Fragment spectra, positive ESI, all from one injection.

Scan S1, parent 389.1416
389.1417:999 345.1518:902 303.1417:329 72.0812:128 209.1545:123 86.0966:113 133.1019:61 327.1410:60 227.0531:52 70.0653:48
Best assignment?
Losses from the precursor: CO2 to 345.1518, C3H2O3 to 303.1417. By mass alone: 86.0966 C5H12N+, 72.0812 C4H10N+, 70.0653 C4H8N+. No formula scored well. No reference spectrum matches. Retention time: 3.8 min.

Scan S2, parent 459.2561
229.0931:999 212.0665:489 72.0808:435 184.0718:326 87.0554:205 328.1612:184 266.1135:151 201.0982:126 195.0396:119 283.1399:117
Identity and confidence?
By mass alone: 87.0554 C3H7N2O+, 72.0808 C4H10N+. No formula scored well. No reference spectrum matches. Retention time: 3.8 min.

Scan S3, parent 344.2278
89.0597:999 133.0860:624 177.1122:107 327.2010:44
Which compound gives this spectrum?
Peaks explained: 327.2010 C14H31O8+, 177.1122 C8H17O4+, 133.0860 C6H13O3+, 89.0597 C4H9O2+. Likely heptaethylene glycol, OCCOCCOCCOCCOCCOCCOCCO (C14H30O8, [M+NH4]+). Confidence 0.82. Retention time: 3.8 min.
Candidates for C14H30O8 [M+NH4]+, with the chance of each: heptaethylene glycol, OCCOCCOCCOCCOCCOCCOCCO (82%); none of these (18%)

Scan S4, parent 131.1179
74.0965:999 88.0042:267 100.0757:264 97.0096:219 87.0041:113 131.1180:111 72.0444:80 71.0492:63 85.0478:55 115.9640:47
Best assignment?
Losses from the precursor: CH5N to 100.0757. Assigned ions: 100.0757 C5H10NO+, 74.0965 C4H12N+, 72.0444 C3H6NO+, 71.0492 C4H7O+. Tentatively 1,1-diethyl-3-methylurea, CCN(CC)C(=O)NC (C6H14N2O, [M+H]+). Confidence 0.52. Retention time: 3.8 min.
Candidates for C6H14N2O [M+H]+, with the chance of each: 1,1-diethyl-3-methylurea, CCN(CC)C(=O)NC (52%); none of these (48%)

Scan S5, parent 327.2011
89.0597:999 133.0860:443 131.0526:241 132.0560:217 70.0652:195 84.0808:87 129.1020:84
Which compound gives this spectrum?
By mass alone: 133.0860 C6H13O3+, 129.1020 C6H13N2O+, 89.0597 C4H9O2+, 84.0808 C5H10N+, 70.0652 C4H8N+. Commonly read as 133.0860 (polyethylene glycol unit), 89.0597 (polyethylene glycol unit), 70.0652 (proline immonium), though other structures fit. No formula scored well. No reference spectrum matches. Retention time: 3.8 min.

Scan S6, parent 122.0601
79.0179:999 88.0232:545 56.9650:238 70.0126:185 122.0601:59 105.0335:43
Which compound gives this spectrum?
Best ion formula, uncertain: C7H8NO+. The call may need more than this one scan. Confidence 0.84. Retention time: 3.8 min.

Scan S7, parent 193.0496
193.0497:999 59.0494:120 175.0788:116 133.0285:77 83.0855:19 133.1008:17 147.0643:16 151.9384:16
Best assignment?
Losses from the precursor: C2H4O2 to 133.0285. Best ion formula, uncertain: C10H9O4+. Retention time: 3.8 min.

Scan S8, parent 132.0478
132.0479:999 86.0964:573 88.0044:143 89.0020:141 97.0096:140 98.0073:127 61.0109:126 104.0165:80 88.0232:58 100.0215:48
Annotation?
Losses from the precursor: C2H4 to 104.0165, H2O + NH3 to 97.0096. Best ion formula, uncertain: C5H10NOS+. The call may need more than this one scan. Retention time: 3.9 min.

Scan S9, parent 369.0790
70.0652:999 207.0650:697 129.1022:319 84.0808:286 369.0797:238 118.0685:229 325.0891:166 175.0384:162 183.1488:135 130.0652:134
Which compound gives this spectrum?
Losses from the precursor: CO2 to 325.0891. By mass alone: 130.0652 C9H8N+, 129.1022 C6H13N2O+, 84.0808 C5H10N+, 70.0652 C4H8N+. Commonly read as 84.0808 (lysine or pipecolate immonium), 70.0652 (proline immonium), though other structures fit. No formula scored well. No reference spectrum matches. Retention time: 3.9 min.

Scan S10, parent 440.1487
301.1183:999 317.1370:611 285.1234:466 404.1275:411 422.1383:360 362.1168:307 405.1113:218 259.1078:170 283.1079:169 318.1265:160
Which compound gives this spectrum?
Losses from the precursor: H2O to 422.1383, H2O + NH3 to 405.1113, 2 H2O to 404.1275. Peaks explained: 422.1383 C19H24N3O6S+, 405.1113 C19H21N2O6S+, 404.1275 C19H22N3O5S+, 362.1168 C17H20N3O4S+, 301.1183 C16H17N2O4+, 285.1234 C16H17N2O3+. Likely formula C19H25N3O7S ([M+H]+, ion C19H26N3O7S+). Confidence 0.81. Retention time: 4.0 min.

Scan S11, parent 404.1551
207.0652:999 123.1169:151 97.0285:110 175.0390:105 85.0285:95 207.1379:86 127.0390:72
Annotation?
[M+NH4]+ of C17H22O10; probably Sinapoylhexoside, COc1cc(C=CC(=O)OC2OC(CO)C(O)C(O)C2O)cc(OC)c1O or a near isomer. Confidence 0.77. Retention time: 4.0 min.
Candidates for C17H22O10 [M+NH4]+, with the chance of each: Sinapoylhexoside, COc1cc(C=CC(=O)OC2OC(CO)C(O)C(O)C2O)cc(OC)c1O (18%); COc1cc(C=CC(=O)OC2C(O)C(O)OC(CO)C2O)cc(OC)c1O (6%); COc1cc(C=CC(=O)OCC2OC(O)C(O)C(O)C2O)cc(OC)c1O (4%); COc1cc(C=CC(=O)OC2C(CO)OC(O)C(O)C2O)cc(OC)c1O (4%); Sinapic acid O-glucoside, COc1cc(C=CC(=O)O)cc(OC)c1OC1OC(CO)C(O)C(O)C1O (4%); none of these (64%)

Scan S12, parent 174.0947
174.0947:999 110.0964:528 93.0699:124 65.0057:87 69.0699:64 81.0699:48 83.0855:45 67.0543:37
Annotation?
Fragment formulas: 110.0964 C7H12N+, 93.0699 C7H9+, 69.0699 C5H9+, 65.0057 CH5OS+. Tentatively Diptocarpilidine, C[S+]([O-])CCCCCCC#N (C8H15NOS, [M+H]+). Confidence 0.52. Retention time: 4.1 min.
Candidates for C8H15NOS [M+H]+, with the chance of each: Diptocarpilidine, C[S+]([O-])CCCCCCC#N (52%); 7-methylthioheptanonitrile oxide, CSCCCCCCC#[N+][O-] (15%); none of these (33%)

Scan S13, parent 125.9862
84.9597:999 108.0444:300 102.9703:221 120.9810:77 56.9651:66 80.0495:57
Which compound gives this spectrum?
Likely calcium adduct ion: CaC3H4NO2+. Confidence 0.65. Retention time: 4.1 min.

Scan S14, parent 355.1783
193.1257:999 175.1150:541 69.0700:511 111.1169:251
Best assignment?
Losses from the precursor: C6H10O5 to 193.1257, C6H12O6 to 175.1150. Main product ions: 193.1257 C9H21O2S+, 175.1150 C9H19OS+, 111.1169 C8H15+, 69.0700 C5H9+. Likely formula C15H30O7S ([M+H]+, ion C15H31O7S+). Confidence 0.81. Retention time: 4.1 min.
Candidates for C15H30O7S [M+H]+, with the chance of each: C[S+]([O-])CCCCCCCCOC1OC(CO)C(O)C(O)C1O (in silico) (18%); none of these (82%)

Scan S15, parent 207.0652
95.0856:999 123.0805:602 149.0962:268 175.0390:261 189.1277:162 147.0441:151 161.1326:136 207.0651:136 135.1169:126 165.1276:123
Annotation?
Losses from the precursor: CH4O to 175.0390, C2H4O2 to 147.0441. Fragments: 175.0390 C10H7O3+, 123.0805 C8H11O+. Composition C11H11O4+; not identified further. Retention time: 4.2 min.

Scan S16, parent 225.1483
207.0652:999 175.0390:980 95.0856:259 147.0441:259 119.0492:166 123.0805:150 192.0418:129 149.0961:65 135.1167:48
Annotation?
Composition C13H21O3+; not identified further. A better scan would help confirm this. Some main peaks are unassigned, so the spectrum may be mixed. Retention time: 4.2 min.

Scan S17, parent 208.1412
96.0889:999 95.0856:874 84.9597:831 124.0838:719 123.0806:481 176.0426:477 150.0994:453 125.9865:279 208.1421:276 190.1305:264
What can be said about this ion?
Losses from the precursor: H2O to 190.1305. Composition C13H19O2+; not identified further. The selected precursor is its M+1 isotope peak. Retention time: 4.2 min.

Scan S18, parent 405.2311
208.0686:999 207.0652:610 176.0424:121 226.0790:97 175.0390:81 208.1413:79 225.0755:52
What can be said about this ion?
Composition C19H34NO8+; not identified further. The selected precursor is its M+1 isotope peak. Retention time: 4.2 min.

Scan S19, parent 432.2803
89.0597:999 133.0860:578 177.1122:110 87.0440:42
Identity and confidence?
Peaks explained: 133.0860 C6H13O3+, 89.0597 C4H9O2+. Likely Nonaethylene glycol, OCCOCCOCCOCCOCCOCCOCCOCCOCCO (C18H38O10, [M+NH4]+). Confidence 0.87. Retention time: 4.2 min.
Candidates for C18H38O10 [M+NH4]+, with the chance of each: Nonaethylene glycol, OCCOCCOCCOCCOCCOCCOCCOCCOCCO (87%); none of these (13%)

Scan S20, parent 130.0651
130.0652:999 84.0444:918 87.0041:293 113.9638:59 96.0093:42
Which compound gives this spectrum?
Best ion formula, uncertain: C9H8N+. Retention time: 4.2 min.

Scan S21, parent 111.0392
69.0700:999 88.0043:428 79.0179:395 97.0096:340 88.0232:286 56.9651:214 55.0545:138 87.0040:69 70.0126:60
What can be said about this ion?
No formula scored well. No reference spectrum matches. Retention time: 4.2 min.

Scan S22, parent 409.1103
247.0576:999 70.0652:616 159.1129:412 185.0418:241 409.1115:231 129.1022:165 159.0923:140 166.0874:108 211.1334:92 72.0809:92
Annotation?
Losses from the precursor: C6H10O5 to 247.0576. By mass alone: 159.1129 C7H15N2O2+, 129.1022 C6H13N2O+, 72.0809 C4H10N+, 70.0652 C4H8N+. Commonly read as 70.0652 (proline immonium), though other structures fit. No formula scored well. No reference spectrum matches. Retention time: 4.3 min.

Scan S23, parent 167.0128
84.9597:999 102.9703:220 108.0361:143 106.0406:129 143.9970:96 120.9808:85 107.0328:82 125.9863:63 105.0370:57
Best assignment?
Likely inorganic or metal-containing ion. Confidence 0.80. Retention time: 4.3 min.

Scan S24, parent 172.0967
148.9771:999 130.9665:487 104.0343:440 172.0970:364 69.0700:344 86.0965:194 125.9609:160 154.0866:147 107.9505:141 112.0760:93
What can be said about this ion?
Losses from the precursor: H2O to 154.0866, C5H8 to 104.0343, C3H2O3 to 86.0965. Composition C8H14NO3+; not identified further. Possibly formed in the source. Some main peaks are unassigned, so the spectrum may be mixed. Retention time: 4.4 min.

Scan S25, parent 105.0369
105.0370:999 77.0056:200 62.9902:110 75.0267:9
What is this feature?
Losses from the precursor: C2H4 to 77.0056, C3H6 to 62.9902. Peaks explained: 77.0056 C2H5OS+, 62.9902 CH3OS+. Likely formula C4H8OS ([M+H]+, ion C4H9OS+). Confidence 0.89. Retention time: 4.4 min.
Candidates for C4H8OS [M+H]+, with the chance of each: tetrahydrothiophene 1-oxide, O=S1CCCC1 (38%); none of these (62%)

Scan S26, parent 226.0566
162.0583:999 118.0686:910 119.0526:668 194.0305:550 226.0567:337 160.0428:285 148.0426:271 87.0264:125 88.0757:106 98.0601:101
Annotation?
Losses from the precursor: CH4O to 194.0305. Assigned ions: 162.0583 C6H12NO2S+, 119.0526 C5H11OS+, 118.0686 C5H12NS+. Likely formula C7H15NO3S2 ([M+H]+, ion C7H16NO3S2+). Confidence 0.87. Retention time: 4.4 min.

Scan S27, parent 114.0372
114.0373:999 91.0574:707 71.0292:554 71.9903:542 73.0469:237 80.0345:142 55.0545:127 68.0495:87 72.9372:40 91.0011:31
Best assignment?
Losses from the precursor: C3H6 to 71.9903. Peaks explained: 71.9903 C2H2NS+, 68.0495 C4H6N+, 55.0545 C4H7+. Composition C5H8NS+; not identified further. Possibly formed in the source. Retention time: 4.4 min.

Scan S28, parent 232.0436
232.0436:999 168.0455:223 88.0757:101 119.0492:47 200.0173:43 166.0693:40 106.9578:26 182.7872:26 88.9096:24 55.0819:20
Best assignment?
Losses from the precursor: CH4O to 200.0173. Likely formula C7H15NO2S2 ([M+Na]+, ion C7H15NNaO2S2+). This ion alone may not settle the call. Confidence 0.89. Retention time: 4.4 min.

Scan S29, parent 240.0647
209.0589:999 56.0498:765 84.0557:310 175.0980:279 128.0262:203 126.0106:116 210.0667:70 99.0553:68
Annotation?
Peaks explained: 175.0980 C9H11N4+, 128.0262 C6H7ClN+, 84.0557 C3H6N3+, 56.0498 C3H6N+. Composition C9H11ClN5O+; not identified further. Confidence 1.00. Retention time: 4.4 min.

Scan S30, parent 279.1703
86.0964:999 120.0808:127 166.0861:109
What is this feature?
Peaks explained: 166.0861 C9H12NO2+, 120.0808 C8H10N+, 86.0964 C5H12N+. Tentatively H-Leu-Phe-OH, CC(C)CC(N)C(=O)NC(Cc1ccccc1)C(=O)O or a related isomer (C15H22N2O3, [M+H]+). Class: Carboxylic acids and derivatives. Confidence 0.52. Retention time: 4.6 min.
Candidates for C15H22N2O3 [M+H]+, with the chance of each: H-Leu-Phe-OH, CC(C)CC(N)C(=O)NC(Cc1ccccc1)C(=O)O (52%); H-Ile-Phe, CCC(C)C(N)C(=O)NC(Cc1ccccc1)C(=O)O (6%); none of these (42%)

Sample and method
Organism or sample type: Arabidopsis thaliana
Instrument: Q Exactive
Sample metadata: genotype: tt4-2 mutant expressing kava SPS2
Data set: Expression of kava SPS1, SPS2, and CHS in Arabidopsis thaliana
